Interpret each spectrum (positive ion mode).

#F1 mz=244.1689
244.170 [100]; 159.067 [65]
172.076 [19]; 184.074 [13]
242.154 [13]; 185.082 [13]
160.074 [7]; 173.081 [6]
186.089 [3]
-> Likely HHQ, CCCCCCCc1cc(=O)c2ccccc2[nH]1 (C16H21NO, [M+H]+). Likely class: Quinolines and derivatives. Elutes at 228 s.
Candidates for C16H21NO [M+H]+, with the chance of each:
  HHQ, CCCCCCCc1cc(=O)c2ccccc2[nH]1: 86%
  none of these: 14%
Peaks:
  172.076 C11H10NO+ (piece *CCc1cc(=O)c2ccccc2[nH]1)
  244.170 C16H22NO+ precursor

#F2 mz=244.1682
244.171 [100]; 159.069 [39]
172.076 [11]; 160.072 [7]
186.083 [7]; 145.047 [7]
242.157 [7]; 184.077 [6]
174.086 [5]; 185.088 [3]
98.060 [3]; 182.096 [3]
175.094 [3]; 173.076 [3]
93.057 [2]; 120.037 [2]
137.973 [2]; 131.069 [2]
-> Likely formula C16H21NO ([M+H]+, ion C16H22NO+). Elutes at 235 s.
Candidates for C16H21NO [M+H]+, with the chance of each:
  HHQ, CCCCCCCc1cc(=O)c2ccccc2[nH]1: 11%
  2-(5-methylhexyl)-1H-quinolin-4-one, CC(C)CCCCc1cc(=O)c2ccccc2[nH]1: 5%
  none of these: 84%
Peaks:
  98.060 C5H8NO+
  172.076 C11H10NO+ (loss of C5H12)
  182.096 C13H12N+ (loss of C3H10O)
  244.171 C16H22NO+ precursor

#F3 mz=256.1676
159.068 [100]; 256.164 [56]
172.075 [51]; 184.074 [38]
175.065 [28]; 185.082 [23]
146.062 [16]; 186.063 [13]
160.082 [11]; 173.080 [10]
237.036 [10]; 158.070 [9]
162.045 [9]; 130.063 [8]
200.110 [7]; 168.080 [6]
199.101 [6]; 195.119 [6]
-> Likely calcium adduct ion: CaC13H28O2+. Elutes at 247 s.

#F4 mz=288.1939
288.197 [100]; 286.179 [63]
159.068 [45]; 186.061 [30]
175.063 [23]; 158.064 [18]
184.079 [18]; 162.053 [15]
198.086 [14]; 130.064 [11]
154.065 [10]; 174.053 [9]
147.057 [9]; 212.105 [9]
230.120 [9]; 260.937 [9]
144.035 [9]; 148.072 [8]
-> The ion is C18H26NO2+. A better scan would help confirm this. Elutes at 254 s.

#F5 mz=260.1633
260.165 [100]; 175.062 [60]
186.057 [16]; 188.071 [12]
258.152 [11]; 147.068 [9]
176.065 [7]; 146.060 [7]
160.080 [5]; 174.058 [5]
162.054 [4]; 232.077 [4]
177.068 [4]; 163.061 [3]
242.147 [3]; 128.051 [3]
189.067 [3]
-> Likely formula C16H21NO2 ([M+H]+, ion C16H22NO2+). Elutes at 260 s.
Candidates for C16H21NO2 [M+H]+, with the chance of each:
  2-heptyl-3-hydroxy-4(1H)-Quinolone, CCCCCCCc1nc2ccccc2c(O)c1O: 25%
  none of these: 75%
Peaks:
  128.051 C9H6N+
  146.060 C9H8NO+
  162.054 C9H8NO2+ (loss of C7H14)
  188.071 C11H10NO2+ (loss of C5H12)
  260.165 C16H22NO2+ precursor

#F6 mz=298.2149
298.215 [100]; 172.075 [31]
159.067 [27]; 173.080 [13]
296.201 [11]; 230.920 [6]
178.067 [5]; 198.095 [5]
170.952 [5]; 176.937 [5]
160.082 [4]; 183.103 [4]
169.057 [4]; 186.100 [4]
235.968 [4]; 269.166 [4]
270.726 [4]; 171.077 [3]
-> Likely formula C20H27NO ([M+H]+, ion C20H28NO+). Elutes at 262 s.

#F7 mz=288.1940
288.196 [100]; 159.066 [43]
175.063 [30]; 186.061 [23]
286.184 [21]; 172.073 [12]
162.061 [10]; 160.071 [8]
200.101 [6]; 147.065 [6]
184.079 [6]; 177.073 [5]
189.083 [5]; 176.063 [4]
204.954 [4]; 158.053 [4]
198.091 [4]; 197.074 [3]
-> Ion formula probably C18H26NO2+. A better scan would help confirm this. Elutes at 264 s.

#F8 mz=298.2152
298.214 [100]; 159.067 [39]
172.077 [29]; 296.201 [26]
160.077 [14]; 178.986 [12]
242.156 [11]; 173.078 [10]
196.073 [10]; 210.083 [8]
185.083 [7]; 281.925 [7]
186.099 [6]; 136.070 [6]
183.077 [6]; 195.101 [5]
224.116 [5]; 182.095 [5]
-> Likely formula C20H27NO ([M+H]+, ion C20H28NO+). Elutes at 264 s.

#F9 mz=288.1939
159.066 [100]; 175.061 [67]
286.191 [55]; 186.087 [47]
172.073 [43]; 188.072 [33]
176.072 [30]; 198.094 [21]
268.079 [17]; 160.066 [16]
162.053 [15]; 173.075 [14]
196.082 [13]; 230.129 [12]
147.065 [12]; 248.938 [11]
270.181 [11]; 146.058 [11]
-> Ion formula probably C18H26NO2+. A better scan would help confirm this. Elutes at 266 s.

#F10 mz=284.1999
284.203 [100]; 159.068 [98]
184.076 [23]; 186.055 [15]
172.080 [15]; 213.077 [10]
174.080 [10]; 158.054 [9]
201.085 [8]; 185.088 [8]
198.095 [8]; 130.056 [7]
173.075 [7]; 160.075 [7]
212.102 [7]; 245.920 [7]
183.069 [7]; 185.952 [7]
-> Ion formula probably C19H26NO+. A better scan would help confirm this. Elutes at 266 s.
Peaks:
  160.075 C10H10NO+
  184.076 C12H10NO+
  284.203 C19H26NO+ precursor

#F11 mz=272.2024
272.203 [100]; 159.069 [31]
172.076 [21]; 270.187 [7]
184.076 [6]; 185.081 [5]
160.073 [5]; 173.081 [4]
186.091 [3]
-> Likely 2-Nonylquinolin-4(1h)-One, CCCCCCCCCc1cc(=O)c2ccccc2[nH]1 or a close isomer (C18H25NO, [M+H]+). Likely class: Quinolines and derivatives. Elutes at 268 s.
Candidates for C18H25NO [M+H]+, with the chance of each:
  2-Nonylquinolin-4(1h)-One, CCCCCCCCCc1cc(=O)c2ccccc2[nH]1: 33%
  3-methyl-2-octyl-1H-quinolin-4-one, CCCCCCCCc1[nH]c2ccccc2c(=O)c1C: 4%
  none of these: 63%
Peaks:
  172.076 C11H10NO+
  186.091 C12H12NO+ (loss of C6H14)
  272.203 C18H26NO+ precursor

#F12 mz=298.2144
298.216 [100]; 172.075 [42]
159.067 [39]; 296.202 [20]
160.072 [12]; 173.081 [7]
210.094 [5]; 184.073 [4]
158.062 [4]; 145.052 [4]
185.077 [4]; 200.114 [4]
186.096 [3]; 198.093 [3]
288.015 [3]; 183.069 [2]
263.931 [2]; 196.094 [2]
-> [M+H]+ of C20H27NO; a weak lead is CCCCCCCCC=CCc1cc(=O)c2ccccc2[nH]1 or something close to it. Likely class: Quinolines and derivatives. Elutes at 270 s.
Candidates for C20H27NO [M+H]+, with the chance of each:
  CCCCCCCCC=CCc1cc(=O)c2ccccc2[nH]1: 50%
  2-[(E)-dec-1-enyl]-1-methylquinolin-4-one, CCCCCCCCC=Cc1cc(=O)c2ccccc2n1C: 6%
  2-octyl-1-prop-1-enylquinolin-4-one, CC=Cn1c(CCCCCCCC)cc(=O)c2ccccc21: 4%
  none of these: 40%
Peaks:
  158.062 C10H8NO+
  172.075 C11H10NO+
  198.093 C13H12NO+
  298.216 C20H28NO+ precursor

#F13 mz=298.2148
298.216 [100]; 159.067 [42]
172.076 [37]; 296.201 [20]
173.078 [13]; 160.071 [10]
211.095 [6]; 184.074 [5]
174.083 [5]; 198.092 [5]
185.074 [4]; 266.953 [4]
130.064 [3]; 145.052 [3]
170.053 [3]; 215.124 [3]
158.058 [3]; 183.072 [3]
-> [M+H]+ of C20H27NO; a weak lead is CCCCCCCCC=CCc1cc(=O)c2ccccc2[nH]1 or something close to it. Likely class: Quinolines and derivatives. Elutes at 272 s.
Candidates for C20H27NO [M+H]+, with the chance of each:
  CCCCCCCCC=CCc1cc(=O)c2ccccc2[nH]1: 50%
  2-[(E)-dec-1-enyl]-1-methylquinolin-4-one, CCCCCCCCC=Cc1cc(=O)c2ccccc2n1C: 6%
  2-octyl-1-prop-1-enylquinolin-4-one, CC=Cn1c(CCCCCCCC)cc(=O)c2ccccc21: 4%
  none of these: 40%
Peaks:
  130.064 C9H8N+
  172.076 C11H10NO+
  184.074 C12H10NO+
  198.092 C13H12NO+
  298.216 C20H28NO+ precursor

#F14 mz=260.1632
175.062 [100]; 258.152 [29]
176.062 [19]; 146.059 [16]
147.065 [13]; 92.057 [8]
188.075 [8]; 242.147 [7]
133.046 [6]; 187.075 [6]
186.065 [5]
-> Likely formula C16H21NO2 ([M+H]+, ion C16H22NO2+). Elutes at 272 s.
Candidates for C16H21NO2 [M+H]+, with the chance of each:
  2-heptyl-3-hydroxy-4(1H)-Quinolone, CCCCCCCc1nc2ccccc2c(O)c1O: 18%
  none of these: 82%
Peaks:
  146.059 C9H8NO+
  187.075 C12H11O2+ (loss of C4H11N)

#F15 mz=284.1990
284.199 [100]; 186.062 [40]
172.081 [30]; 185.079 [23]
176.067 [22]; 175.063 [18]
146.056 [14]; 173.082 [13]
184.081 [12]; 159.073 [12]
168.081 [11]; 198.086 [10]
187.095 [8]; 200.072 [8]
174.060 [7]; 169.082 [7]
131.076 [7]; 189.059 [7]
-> Ion formula probably C19H26NO+. A better scan would help confirm this. Some main peaks are unassigned, so the spectrum may be mixed. Elutes at 273 s.

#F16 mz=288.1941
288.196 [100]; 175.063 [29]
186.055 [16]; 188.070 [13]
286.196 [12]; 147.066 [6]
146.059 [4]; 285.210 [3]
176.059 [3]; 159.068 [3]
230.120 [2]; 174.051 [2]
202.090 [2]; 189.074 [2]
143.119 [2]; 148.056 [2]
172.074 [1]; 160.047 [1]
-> Ion formula probably C18H26NO2+. A better scan would help confirm this. Elutes at 274 s.
Peaks:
  146.059 C9H8NO+
  172.074 C11H10NO+
  188.070 C11H10NO2+
  230.120 C14H16NO2+ (loss of C4H10)
  288.196 C18H26NO2+ precursor

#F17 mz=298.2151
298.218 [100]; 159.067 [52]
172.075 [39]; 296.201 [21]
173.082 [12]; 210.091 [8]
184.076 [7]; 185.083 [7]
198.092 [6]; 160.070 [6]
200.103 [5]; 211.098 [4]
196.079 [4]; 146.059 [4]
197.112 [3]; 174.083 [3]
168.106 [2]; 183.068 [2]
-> [M+H]+ of C20H27NO; a weak lead is CCCCCCCCC=CCc1cc(=O)c2ccccc2[nH]1 or something close to it. Likely class: Quinolines and derivatives. Elutes at 275 s.
Candidates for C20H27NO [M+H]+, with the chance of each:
  CCCCCCCCC=CCc1cc(=O)c2ccccc2[nH]1: 49%
  2-[(E)-dec-1-enyl]-1-methylquinolin-4-one, CCCCCCCCC=Cc1cc(=O)c2ccccc2n1C: 6%
  2-octyl-1-prop-1-enylquinolin-4-one, CC=Cn1c(CCCCCCCC)cc(=O)c2ccccc21: 4%
  none of these: 41%
Peaks:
  146.059 C9H8NO+
  172.075 C11H10NO+
  184.076 C12H10NO+
  198.092 C13H12NO+
  298.218 C20H28NO+ precursor

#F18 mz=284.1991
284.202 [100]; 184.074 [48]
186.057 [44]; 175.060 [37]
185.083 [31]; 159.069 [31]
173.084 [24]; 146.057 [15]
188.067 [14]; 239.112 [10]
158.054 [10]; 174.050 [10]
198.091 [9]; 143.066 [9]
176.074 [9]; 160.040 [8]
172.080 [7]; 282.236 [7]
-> Likely calcium adduct ion: CaC13H30N3O+. Elutes at 275 s.

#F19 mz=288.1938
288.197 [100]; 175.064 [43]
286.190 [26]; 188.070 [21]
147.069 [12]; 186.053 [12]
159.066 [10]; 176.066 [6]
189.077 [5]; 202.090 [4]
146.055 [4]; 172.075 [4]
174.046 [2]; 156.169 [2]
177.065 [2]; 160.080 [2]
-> Ion formula probably C18H26NO2+. Likely class: Quinolines and derivatives. Elutes at 276 s.
Peaks:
  172.075 C11H10NO+
  188.070 C11H10NO2+
  288.197 C18H26NO2+ precursor

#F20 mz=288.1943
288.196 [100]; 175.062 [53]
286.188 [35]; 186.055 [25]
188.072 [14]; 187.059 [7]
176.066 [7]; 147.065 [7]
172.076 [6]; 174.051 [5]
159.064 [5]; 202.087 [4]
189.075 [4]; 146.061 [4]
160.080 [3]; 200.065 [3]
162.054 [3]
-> Ion formula probably C18H26NO2+. A better scan would help confirm this. Elutes at 279 s.

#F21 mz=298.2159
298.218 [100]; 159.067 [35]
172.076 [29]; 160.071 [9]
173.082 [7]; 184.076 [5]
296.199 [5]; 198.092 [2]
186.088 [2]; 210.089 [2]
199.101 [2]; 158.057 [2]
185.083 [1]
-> [M+H]+ of C20H27NO; a weak lead is CCCCCCCCC=CCc1cc(=O)c2ccccc2[nH]1 or something close to it. Likely class: Quinolines and derivatives. Elutes at 281 s.
Candidates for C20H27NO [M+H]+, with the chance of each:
  CCCCCCCCC=CCc1cc(=O)c2ccccc2[nH]1: 52%
  2-[(E)-dec-1-enyl]-1-methylquinolin-4-one, CCCCCCCCC=Cc1cc(=O)c2ccccc2n1C: 6%
  2-octyl-1-prop-1-enylquinolin-4-one, CC=Cn1c(CCCCCCCC)cc(=O)c2ccccc21: 4%
  none of these: 38%
Peaks:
  172.076 C11H10NO+
  184.076 C12H10NO+
  198.092 C13H12NO+
  298.218 C20H28NO+ precursor

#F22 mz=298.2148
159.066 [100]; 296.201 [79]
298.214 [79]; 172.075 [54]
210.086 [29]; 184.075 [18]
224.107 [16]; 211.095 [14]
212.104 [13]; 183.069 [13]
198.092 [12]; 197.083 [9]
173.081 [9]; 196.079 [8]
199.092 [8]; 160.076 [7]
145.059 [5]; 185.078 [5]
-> Likely formula C20H27NO ([M+H]+, ion C20H28NO+). Likely class: Quinolines and derivatives. Elutes at 283 s.
Candidates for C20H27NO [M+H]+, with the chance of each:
  2-undec-3-enyl-1H-quinolin-4-one, CCCCCCCC=CCCc1cc(=O)c2ccccc2[nH]1: 30%
  3-ethyl-2-non-1-enyl-1H-quinolin-4-one, CCCCCCCC=Cc1[nH]c2ccccc2c(=O)c1CC: 7%
  4-heptyl-2,3,4,10-tetrahydro-1H-acridin-9-one, CCCCCCCC1CCCc2c1[nH]c1ccccc1c2=O: 4%
  none of these: 59%
Peaks:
  160.076 C10H10NO+
  172.075 C11H10NO+
  184.075 C12H10NO+
  198.092 C13H12NO+
  212.104 C14H14NO+ (loss of C6H14)
  298.214 C20H28NO+ precursor

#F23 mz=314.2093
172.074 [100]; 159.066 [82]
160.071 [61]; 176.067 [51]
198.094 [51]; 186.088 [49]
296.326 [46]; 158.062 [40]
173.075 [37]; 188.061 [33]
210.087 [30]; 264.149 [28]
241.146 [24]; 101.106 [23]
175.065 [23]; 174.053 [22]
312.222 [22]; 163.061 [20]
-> Ion formula probably C20H28NO2+. Elutes at 283 s.

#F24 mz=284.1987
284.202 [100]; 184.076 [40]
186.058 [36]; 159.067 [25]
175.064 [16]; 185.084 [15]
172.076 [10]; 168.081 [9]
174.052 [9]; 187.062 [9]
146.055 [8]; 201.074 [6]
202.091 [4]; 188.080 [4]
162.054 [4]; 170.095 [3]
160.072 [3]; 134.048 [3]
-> Likely calcium adduct ion: CaC13H30N3O+. Elutes at 283 s.

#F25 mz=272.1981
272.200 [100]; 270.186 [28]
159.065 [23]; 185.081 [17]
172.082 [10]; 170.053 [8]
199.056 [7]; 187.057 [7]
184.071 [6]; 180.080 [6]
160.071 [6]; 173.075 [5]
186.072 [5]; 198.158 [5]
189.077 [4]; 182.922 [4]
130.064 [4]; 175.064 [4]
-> Likely magnesium adduct ion: MgC13H27N3Na+. A better scan would help confirm this. Elutes at 283 s.

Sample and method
Sample origin: Pseudomonas aeruginosa
Acquired on: microTOF LC
Genotype: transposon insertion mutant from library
Strain: PA14
Extract: ethyl acetate/methanol
Title: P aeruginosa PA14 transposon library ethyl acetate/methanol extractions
